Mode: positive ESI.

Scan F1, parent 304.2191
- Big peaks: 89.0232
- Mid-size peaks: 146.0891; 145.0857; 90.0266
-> Tentative composition C16H31O5+. What was isolated is the M+1 isotope of that ion. Confidence 0.63. tR 5.9 min.

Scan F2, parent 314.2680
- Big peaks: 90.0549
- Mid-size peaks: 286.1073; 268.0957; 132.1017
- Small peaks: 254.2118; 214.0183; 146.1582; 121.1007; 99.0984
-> Ion C18H36NO3+, likely [M+H]+ of C18H35NO3; structure open. Confidence 0.96. tR 6.1 min.
Peaks:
  90.0549 = C3H8NO2+
  132.1017 = C6H14NO2+
  254.2118 = C15H28NO2+ loss of C3H8O
Structure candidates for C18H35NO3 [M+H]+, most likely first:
  2-(pentadecanoylamino)propanoic acid, CCCCCCCCCCCCCCC(=O)NC(C)C(=O)O 0.13
  not listed 0.87

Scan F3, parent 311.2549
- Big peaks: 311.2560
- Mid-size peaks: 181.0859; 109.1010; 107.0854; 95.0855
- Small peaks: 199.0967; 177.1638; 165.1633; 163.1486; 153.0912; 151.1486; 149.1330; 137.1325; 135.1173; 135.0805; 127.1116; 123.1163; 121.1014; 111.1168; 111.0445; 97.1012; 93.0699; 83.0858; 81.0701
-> Ion C17H36NaO3+, likely [M+Na]+ of C17H36O3; structure open. Another ion of the same compound would help confirm this. Confidence 0.88. tR 6.1 min.
Peaks:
  81.0701 = C6H9+
  83.0858 = C6H11+
  95.0855 = C7H11+
  97.1012 = C7H13+
  107.0854 = C8H11+
  109.1010 = C8H13+
  111.1168 = C8H15+
  121.1014 = C9H13+
  123.1163 = C9H15+
  127.1116 = C8H15O+
  135.1173 = C10H15+
  137.1325 = C10H17+
  149.1330 = C11H17+
  151.1486 = C11H19+
  311.2560 = C17H36NaO3+ (precursor)

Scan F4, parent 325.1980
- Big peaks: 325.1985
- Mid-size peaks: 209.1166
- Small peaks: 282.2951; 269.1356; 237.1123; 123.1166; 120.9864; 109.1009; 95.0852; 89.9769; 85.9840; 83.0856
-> Neutral losses: C4H8 to 269.1356. Fragments with one fitting formula: 123.1166 C9H15+, 109.1009 C8H13+, 95.0852 C7H11+, 83.0856 C6H11+. tR 6.2 min.

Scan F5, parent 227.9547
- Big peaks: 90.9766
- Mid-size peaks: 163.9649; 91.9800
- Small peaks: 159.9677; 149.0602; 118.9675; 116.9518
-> Reads as inorganic or metal-containing ion. Confidence 0.80. tR 7.1 min.

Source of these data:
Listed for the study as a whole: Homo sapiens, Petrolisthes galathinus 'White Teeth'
Acquired on: Q Exactive
Preparation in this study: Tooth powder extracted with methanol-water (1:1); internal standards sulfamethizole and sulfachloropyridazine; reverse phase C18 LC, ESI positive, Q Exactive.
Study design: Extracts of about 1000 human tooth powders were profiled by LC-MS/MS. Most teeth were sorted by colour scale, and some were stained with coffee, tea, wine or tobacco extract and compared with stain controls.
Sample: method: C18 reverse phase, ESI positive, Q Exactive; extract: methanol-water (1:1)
Data set: phase2 1000 teeth
Accession: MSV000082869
